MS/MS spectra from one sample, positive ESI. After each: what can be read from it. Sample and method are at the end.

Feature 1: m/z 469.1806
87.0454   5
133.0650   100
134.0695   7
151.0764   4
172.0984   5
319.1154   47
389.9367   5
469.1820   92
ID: Fragment formulas: 319.1154 C15H20NaO6+, 151.0764 C9H11O2+, 133.0650 C9H9O+. Ion formula probably C24H30NaO8+. (p = 0.54). tR 274 s.

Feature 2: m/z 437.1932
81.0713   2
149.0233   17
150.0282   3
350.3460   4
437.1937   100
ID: Ion formula probably C24H30NaO6+. (p = 0.76). tR 284 s.

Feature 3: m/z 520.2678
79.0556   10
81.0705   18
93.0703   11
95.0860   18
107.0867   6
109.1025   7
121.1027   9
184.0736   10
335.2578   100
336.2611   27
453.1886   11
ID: C24H43NO9P+; most likely C24H42NO9P as [M+H]+. No structure assigned. Class: Glycerophospholipids. (p = 0.97). tR 290 s.

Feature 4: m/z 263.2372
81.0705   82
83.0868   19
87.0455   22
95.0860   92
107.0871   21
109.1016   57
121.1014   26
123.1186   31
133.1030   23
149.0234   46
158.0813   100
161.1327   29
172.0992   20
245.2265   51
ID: Neutral losses: H2O to 245.2265. By mass alone: 161.1327 C12H17+, 121.1014 C9H13+, 109.1016 C8H13+, 95.0860 C7H11+, 81.0705 C6H9+. tR 302 s.

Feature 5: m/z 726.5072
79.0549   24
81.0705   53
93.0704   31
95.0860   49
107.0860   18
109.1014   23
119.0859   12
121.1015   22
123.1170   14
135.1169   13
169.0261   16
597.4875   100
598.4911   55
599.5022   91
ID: Main product ions: 95.0860 C7H11+, 93.0704 C7H9+, 81.0705 C6H9+, 79.0549 C6H7+. Ion formula C40H73NO8P+; adduct and structure open. Class: Glycerophospholipids. (p = 0.98). tR 317 s.

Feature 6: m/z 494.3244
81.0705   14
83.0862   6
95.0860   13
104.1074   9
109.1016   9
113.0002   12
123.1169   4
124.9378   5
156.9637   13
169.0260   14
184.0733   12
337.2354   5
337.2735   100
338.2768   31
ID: Probably LPE 19:1, C24H48NO7P, as [M+H]+. (p = 0.73). tR 318 s.

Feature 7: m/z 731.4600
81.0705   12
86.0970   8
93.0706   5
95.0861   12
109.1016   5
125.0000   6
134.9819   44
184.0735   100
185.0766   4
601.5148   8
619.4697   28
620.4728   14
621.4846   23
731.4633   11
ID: By mass alone: 109.1016 C8H13+, 95.0861 C7H11+, 93.0706 C7H9+, 86.0970 C5H12N+, 81.0705 C6H9+. tR 331 s.

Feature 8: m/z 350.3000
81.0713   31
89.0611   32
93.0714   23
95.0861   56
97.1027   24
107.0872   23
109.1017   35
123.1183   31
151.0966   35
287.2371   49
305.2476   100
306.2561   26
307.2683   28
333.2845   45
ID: By mass alone: 109.1017 C8H13+, 95.0861 C7H11+. tR 335 s.

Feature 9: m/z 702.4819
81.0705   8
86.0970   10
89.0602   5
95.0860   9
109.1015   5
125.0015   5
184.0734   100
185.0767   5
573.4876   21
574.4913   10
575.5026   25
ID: By mass alone: 95.0860 C7H11+, 89.0602 C4H9O2+, 86.0970 C5H12N+, 81.0705 C6H9+. tR 336 s.

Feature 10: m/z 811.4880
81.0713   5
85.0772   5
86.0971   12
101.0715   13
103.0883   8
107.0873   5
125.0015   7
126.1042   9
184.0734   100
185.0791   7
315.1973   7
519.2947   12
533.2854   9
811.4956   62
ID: By mass alone: 101.0715 C4H9N2O+, 86.0971 C5H12N+. tR 352 s.

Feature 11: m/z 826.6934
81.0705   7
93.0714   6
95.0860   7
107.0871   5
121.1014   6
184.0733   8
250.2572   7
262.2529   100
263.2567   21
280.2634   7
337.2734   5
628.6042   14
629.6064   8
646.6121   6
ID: By mass alone: 121.1014 C9H13+, 95.0860 C7H11+, 81.0705 C6H9+. tR 354 s.

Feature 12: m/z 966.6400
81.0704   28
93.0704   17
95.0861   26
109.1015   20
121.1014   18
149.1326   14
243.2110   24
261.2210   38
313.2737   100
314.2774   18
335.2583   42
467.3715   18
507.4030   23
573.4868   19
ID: By mass alone: 149.1326 C11H17+, 121.1014 C9H13+, 109.1015 C8H13+, 95.0861 C7H11+, 93.0704 C7H9+, 81.0704 C6H9+. tR 359 s.

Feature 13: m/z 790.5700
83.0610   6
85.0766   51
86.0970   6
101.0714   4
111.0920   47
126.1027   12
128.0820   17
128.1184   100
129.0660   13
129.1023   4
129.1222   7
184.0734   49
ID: By mass alone: 129.0660 C5H9N2O2+, 128.1184 C6H14N3+, 128.0820 C5H10N3O+, 126.1027 C6H12N3+, 111.0920 C6H11N2+, 86.0970 C5H12N+, 85.0766 C4H9N2+, 83.0610 C4H7N2+. tR 362 s.

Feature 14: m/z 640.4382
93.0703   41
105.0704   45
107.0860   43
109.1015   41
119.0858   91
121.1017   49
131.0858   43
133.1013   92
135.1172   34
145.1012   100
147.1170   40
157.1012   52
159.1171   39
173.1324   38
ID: Main product ions: 157.1012 C12H13+, 145.1012 C11H13+, 133.1013 C10H13+, 119.0858 C9H11+. Ion formula probably C42H58NO4+. (p = 0.72). tR 362 s.

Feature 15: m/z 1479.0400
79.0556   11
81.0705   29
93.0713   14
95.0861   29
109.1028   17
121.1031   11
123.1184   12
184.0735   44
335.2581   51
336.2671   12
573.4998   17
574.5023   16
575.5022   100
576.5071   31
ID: By mass alone: 95.0861 C7H11+, 81.0705 C6H9+. tR 376 s.

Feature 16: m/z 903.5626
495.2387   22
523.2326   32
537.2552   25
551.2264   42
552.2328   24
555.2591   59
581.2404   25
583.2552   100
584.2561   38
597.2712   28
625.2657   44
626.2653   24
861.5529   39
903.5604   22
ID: Ion formula probably C55H75N4O7+. This spectrum alone may not be enough to confirm it. (p = 0.58). tR 379 s.
Structure candidates for C55H74N4O7 [M+H]+, most likely first: C=Cc1c(C)c2cc3nc(c4c5nc(cc6[nH]c(cc1[nH]2)c(C)c6CC)C(C)=C5C(=O)OC4(O)C(=O)OC)C(CCC(=O)OCC=C(C)CCCC(C)CCCC(C)CCCC(C)C)C3C (0.10); none of these (0.90)

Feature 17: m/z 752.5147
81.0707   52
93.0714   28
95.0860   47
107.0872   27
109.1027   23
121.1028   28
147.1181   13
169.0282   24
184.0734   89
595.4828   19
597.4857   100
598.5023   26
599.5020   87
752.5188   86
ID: By mass alone: 95.0860 C7H11+, 81.0707 C6H9+. tR 383 s.

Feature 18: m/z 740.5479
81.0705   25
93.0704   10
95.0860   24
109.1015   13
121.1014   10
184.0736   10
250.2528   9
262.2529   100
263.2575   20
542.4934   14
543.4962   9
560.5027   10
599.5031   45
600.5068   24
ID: By mass alone: 121.1014 C9H13+, 109.1015 C8H13+, 95.0860 C7H11+, 93.0704 C7H9+, 81.0705 C6H9+. tR 384 s.

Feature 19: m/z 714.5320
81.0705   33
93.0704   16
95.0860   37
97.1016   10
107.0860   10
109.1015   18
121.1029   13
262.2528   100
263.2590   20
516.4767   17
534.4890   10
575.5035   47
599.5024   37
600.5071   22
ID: Assigned ions: 575.5035 C37H67O4+, 262.2528 C18H32N+, 95.0860 C7H11+. A weak lead: HexCer 37:6;O2, C43H73NO8, [M+H-H2O]+. (p = 0.81). tR 391 s.

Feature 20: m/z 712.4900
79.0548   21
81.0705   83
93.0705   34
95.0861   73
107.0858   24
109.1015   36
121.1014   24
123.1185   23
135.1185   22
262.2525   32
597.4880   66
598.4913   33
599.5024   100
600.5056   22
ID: Ion formula C37H72NNaO8P+; adduct and structure open. Another ion of the same compound would help confirm this. (p = 0.91). tR 400 s.

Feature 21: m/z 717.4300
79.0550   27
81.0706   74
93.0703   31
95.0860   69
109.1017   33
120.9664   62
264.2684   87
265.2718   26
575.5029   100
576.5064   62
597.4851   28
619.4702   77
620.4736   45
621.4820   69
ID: By mass alone: 109.1017 C8H13+, 95.0860 C7H11+, 93.0703 C7H9+, 81.0706 C6H9+, 79.0550 C6H7+. tR 403 s.

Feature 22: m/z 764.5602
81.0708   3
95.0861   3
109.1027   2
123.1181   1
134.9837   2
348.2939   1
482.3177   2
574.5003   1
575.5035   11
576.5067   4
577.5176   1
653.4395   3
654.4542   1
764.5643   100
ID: By mass alone: 95.0861 C7H11+, 81.0708 C6H9+. tR 405 s.

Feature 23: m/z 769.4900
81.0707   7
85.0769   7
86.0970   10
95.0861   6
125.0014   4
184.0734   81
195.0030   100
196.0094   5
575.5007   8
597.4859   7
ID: By mass alone: 95.0861 C7H11+, 86.0970 C5H12N+, 85.0769 C4H9N2+, 81.0707 C6H9+. tR 427 s.

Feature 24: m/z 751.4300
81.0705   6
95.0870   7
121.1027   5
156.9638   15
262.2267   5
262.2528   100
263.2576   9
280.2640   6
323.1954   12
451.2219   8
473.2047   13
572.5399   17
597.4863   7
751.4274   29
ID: By mass alone: 81.0705 C6H9+. tR 454 s.

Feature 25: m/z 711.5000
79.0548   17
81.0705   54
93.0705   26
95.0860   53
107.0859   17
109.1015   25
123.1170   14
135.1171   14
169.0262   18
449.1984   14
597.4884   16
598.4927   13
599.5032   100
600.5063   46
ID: C40H72O8P+; most likely C40H71O8P as [M+H]+. No structure assigned. Class: Glycerophospholipids. (p = 0.89). tR 469 s.
Structure candidates for C40H71O8P [M+H]+, most likely first: CCCCCC=CCC=CCCCCCCCC(=O)OCC(COP(=O)(O)OC)OC(=O)CCCCCCCC=CCC=CCCCCC (0.30); none of these (0.70)

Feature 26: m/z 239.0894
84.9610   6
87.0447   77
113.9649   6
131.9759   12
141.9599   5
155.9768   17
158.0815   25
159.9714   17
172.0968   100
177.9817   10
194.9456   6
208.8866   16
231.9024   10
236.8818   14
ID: By mass alone: 87.0447 C4H7O2+. tR 480 s.

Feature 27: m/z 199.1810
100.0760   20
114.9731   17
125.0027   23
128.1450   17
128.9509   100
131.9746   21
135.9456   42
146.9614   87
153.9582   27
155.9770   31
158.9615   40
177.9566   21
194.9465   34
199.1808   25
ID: Ion formula probably C11H23N2O+. This spectrum alone may not be enough to confirm it. Much of the strong signal is not assigned to this ion. tR 532 s.

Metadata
Organism or sample type: Zea mays
Instrument: Q-Exactive
Health: healthy
Method: Q-Exactive LC-MS/MS
Project: 3D-Maize I
